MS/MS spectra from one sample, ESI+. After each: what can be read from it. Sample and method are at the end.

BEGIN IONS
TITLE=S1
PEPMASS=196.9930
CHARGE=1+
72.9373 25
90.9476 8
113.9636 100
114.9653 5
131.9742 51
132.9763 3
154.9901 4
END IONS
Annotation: Reads as inorganic or metal-containing ion. Observed at 12.1 min.

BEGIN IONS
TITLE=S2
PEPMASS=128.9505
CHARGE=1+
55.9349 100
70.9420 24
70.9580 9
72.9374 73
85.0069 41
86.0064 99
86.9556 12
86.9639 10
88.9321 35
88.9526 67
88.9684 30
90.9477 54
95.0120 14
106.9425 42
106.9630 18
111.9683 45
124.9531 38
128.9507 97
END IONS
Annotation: Reads as inorganic or metal-containing ion. Observed at 12.1 min.

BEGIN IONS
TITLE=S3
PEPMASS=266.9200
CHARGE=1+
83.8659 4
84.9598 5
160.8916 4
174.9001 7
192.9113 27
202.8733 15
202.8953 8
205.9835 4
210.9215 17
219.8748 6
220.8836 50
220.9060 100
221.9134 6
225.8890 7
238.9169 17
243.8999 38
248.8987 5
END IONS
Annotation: Reads as inorganic or metal-containing ion. Observed at 12.1 min.

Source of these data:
Acquired on: Q Exactive
Run type: blank
Project: Fecal characterization test dataset
Tags: feces
